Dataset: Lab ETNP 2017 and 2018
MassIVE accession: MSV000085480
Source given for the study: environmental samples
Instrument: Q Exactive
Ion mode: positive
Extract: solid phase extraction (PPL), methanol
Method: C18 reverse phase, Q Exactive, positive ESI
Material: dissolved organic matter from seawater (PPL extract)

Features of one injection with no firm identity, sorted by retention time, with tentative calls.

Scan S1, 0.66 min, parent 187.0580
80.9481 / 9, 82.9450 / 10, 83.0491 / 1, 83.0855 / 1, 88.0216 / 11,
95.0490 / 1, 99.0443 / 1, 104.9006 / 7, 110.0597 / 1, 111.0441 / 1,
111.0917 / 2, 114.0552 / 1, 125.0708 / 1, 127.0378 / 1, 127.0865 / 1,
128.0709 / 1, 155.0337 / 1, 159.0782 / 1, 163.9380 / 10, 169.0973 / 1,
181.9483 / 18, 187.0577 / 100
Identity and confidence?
Ion formula probably C6H12NaO5+. This scan alone may not settle the call.

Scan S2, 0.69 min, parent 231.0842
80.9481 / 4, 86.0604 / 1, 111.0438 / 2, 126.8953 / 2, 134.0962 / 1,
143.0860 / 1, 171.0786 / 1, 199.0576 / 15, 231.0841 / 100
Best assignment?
Assigned ions: 199.0576 C7H12NaO5+, 111.0438 C6H7O2+. Ion formula probably C8H16NaO6+. Estimated probability 0.54.

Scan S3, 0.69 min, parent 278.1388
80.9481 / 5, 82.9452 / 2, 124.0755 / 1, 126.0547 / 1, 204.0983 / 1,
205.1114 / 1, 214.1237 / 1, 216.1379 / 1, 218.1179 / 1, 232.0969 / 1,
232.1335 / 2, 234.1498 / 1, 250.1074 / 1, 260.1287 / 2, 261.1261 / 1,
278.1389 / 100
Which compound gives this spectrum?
Ion formula C15H20NO4+; adduct and structure open. This scan alone may not settle the call.

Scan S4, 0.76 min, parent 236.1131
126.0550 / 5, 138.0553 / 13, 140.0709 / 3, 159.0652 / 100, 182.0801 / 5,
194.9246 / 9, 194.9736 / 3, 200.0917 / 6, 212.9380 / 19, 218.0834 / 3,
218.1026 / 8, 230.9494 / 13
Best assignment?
Peaks explained: 218.1026 C9H16NO5+, 200.0917 C9H14NO4+, 159.0652 C7H11O4+. [M+NH4]+ of C9H14O6; a weak lead is triacetin, CC(=O)OCC(COC(C)=O)OC(C)=O or something close to it. Estimated probability 0.52.
Possible structures for C9H14O6 [M+NH4]+ (probability): triacetin, CC(=O)OCC(COC(C)=O)OC(C)=O: 43%; dimethyl 3-acetyloxypentanedioate, COC(=O)CC(CC(=O)OC)OC(C)=O: 6%; something else: 51%

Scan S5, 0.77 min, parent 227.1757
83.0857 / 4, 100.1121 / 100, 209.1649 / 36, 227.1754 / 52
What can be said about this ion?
Fragment formulas: 209.1649 C12H21N2O+, 100.1121 C6H14N+. Likely formula C12H22N2O2 ([M+H]+, ion C12H23N2O2+). Estimated probability 0.84.
Possible structures for C12H22N2O2 [M+H]+ (probability): 1,8-diazacyclotetradecane-2,7-dione, O=C1CCCCC(=O)NCCCCCCN1: 58%; something else: 42%

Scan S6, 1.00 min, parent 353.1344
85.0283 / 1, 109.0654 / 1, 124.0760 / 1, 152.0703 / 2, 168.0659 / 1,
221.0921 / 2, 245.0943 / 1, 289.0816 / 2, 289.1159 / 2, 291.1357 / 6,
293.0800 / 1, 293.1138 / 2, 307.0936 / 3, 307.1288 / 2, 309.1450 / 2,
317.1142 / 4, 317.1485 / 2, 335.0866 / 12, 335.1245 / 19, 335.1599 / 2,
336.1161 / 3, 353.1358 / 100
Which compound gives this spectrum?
Ion formula probably C16H21N2O7+. This scan alone may not settle the call. Estimated probability 0.86.

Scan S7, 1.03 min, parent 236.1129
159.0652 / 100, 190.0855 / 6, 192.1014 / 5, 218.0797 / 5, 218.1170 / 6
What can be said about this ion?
[M+NH4]+ of C9H14O6; best candidate, uncertain: triacetin, CC(=O)OCC(COC(C)=O)OC(C)=O. Estimated probability 0.63.
Possible structures for C9H14O6 [M+NH4]+ (probability): triacetin, CC(=O)OCC(COC(C)=O)OC(C)=O: 63%; 1,1-diacetyloxypropan-2-yl acetate, CC(=O)OC(C)C(OC(C)=O)OC(C)=O: 4%; something else: 33%

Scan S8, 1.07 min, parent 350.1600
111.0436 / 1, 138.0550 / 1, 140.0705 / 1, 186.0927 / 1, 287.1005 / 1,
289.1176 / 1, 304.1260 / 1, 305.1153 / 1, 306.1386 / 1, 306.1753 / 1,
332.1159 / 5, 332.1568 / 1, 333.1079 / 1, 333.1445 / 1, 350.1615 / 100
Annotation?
Ion formula probably C18H24NO6+. Another ion of the same compound would help confirm this.

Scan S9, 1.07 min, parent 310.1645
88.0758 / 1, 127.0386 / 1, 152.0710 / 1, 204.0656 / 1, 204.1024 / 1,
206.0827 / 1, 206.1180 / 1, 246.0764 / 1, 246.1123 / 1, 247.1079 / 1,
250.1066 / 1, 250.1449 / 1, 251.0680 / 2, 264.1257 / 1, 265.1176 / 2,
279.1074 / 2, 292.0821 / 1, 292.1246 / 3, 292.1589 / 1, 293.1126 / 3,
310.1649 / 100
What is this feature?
Ion formula probably C16H24NO5+. Another ion of the same compound would help confirm this.

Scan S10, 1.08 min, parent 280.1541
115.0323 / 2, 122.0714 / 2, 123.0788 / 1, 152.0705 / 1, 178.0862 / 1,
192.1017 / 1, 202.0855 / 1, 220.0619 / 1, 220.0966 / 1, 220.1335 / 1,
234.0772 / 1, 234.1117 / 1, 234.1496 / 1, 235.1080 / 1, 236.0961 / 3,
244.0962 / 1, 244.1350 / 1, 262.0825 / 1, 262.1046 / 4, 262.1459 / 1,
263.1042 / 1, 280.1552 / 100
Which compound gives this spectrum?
Ion formula probably C15H22NO4+. This scan alone may not settle the call.

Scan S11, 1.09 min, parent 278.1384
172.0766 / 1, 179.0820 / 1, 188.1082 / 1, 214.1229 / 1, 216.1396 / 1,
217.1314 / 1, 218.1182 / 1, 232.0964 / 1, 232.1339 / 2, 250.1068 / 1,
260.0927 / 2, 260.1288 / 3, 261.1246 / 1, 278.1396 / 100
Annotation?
Fragment formulas: 260.1288 C15H18NO3+, 250.1068 C13H16NO4+, 232.1339 C14H18NO2+, 232.0964 C13H14NO3+, 218.1182 C13H16NO2+, 214.1229 C14H16NO+. Likely formula C15H19NO4 ([M+H]+, ion C15H20NO4+). Estimated probability 0.72.

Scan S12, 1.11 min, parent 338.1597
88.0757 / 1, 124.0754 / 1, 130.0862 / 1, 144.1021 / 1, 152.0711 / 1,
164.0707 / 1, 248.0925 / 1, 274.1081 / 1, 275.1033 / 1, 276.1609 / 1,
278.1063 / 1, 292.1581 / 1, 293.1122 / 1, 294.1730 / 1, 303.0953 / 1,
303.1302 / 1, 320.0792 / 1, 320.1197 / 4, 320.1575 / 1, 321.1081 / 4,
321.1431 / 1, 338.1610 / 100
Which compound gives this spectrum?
Ion formula C17H24NO6+; adduct and structure open. This scan alone may not settle the call.

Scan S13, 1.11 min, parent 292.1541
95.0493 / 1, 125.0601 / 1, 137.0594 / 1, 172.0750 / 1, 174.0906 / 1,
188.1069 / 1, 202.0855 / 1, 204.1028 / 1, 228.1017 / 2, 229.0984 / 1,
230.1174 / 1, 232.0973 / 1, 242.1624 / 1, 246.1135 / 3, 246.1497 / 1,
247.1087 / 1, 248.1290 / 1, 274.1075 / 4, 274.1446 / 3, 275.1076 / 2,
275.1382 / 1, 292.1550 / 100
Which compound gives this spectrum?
Fragments: 274.1446 C16H20NO3+, 246.1135 C14H16NO3+, 228.1017 C14H14NO2+. Ion formula C16H22NO4+; adduct and structure open. Estimated probability 1.00.

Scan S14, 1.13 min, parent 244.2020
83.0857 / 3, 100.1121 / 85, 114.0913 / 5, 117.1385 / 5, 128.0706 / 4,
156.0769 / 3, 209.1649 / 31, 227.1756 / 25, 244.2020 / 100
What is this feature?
[M+H]+ of C12H25N3O2; best candidate, uncertain: N'-(6-aminohexyl)hexanediamide, NCCCCCCNC(=O)CCCCC(N)=O. Estimated probability 0.52.
Possible structures for C12H25N3O2 [M+H]+ (probability): N'-(6-aminohexyl)hexanediamide, NCCCCCCNC(=O)CCCCC(N)=O: 52%; something else: 48%

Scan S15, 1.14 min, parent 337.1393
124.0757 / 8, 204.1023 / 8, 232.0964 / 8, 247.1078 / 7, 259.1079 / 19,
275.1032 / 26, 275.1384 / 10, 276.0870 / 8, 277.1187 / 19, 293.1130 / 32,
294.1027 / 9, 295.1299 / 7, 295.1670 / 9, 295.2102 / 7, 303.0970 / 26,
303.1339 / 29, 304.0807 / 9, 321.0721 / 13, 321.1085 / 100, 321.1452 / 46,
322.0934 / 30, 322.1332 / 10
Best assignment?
Ion formula probably C16H21N2O6+. This scan alone may not settle the call. Estimated probability 0.82.

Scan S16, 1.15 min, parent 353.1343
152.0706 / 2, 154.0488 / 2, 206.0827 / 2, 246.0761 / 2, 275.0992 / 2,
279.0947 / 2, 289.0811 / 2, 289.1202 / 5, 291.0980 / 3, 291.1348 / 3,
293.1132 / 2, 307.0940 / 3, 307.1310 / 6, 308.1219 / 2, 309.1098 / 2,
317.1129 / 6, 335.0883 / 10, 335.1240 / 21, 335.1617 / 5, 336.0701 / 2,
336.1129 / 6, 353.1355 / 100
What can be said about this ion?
Ion formula probably C16H21N2O7+. Estimated probability 0.85.

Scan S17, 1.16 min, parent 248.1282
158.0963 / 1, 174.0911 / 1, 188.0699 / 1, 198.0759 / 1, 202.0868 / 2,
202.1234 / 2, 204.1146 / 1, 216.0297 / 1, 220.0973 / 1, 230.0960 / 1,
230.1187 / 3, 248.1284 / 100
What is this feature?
Peaks explained: 202.1234 C13H16NO+, 202.0868 C12H12NO2+, 188.0699 C11H10NO2+. Ion formula C14H18NO3+; adduct and structure open. Estimated probability 1.00.

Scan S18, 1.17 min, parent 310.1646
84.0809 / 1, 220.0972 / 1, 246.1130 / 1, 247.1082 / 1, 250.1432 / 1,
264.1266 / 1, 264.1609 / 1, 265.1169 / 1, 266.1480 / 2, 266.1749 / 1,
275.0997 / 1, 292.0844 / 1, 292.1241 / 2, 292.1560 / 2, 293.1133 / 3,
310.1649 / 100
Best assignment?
Ion formula probably C16H24NO5+. Another ion of the same compound would help confirm this.

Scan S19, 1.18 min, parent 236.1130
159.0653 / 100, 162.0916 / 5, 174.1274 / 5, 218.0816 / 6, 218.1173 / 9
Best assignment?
[M+NH4]+ of C9H14O6; best candidate, uncertain: triacetin, CC(=O)OCC(COC(C)=O)OC(C)=O. Estimated probability 0.62.
Possible structures for C9H14O6 [M+NH4]+ (probability): triacetin, CC(=O)OCC(COC(C)=O)OC(C)=O: 62%; 1,1-diacetyloxypropan-2-yl acetate, CC(=O)OC(C)C(OC(C)=O)OC(C)=O: 4%; something else: 34%

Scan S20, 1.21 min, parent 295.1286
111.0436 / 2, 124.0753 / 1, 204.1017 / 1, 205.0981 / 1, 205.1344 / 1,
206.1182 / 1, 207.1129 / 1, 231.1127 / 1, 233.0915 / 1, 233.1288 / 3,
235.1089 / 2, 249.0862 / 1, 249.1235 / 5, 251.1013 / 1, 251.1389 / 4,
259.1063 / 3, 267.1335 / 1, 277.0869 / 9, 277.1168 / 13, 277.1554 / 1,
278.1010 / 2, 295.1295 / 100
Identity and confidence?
Fragments: 251.1389 C13H19N2O3+, 249.1235 C13H17N2O3+, 233.1288 C13H17N2O2+. Ion formula C14H19N2O5+; adduct and structure open.

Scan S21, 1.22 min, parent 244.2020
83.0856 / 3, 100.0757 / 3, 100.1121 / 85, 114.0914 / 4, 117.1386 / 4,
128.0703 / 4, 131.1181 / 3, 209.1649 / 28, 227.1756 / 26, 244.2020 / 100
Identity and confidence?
Main product ions: 209.1649 C12H21N2O+, 100.1121 C6H14N+. [M+H]+ of C12H25N3O2; best candidate, uncertain: N'-(6-aminohexyl)hexanediamide, NCCCCCCNC(=O)CCCCC(N)=O. Estimated probability 0.52.
Possible structures for C12H25N3O2 [M+H]+ (probability): N'-(6-aminohexyl)hexanediamide, NCCCCCCNC(=O)CCCCC(N)=O: 52%; something else: 48%

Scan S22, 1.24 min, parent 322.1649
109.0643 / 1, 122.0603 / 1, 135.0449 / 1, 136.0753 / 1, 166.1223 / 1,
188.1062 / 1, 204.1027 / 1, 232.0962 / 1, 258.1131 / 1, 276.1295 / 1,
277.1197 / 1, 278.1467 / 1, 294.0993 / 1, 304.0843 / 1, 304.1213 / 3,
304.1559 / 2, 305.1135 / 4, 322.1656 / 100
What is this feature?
Ion formula probably C17H24NO5+. This scan alone may not settle the call.
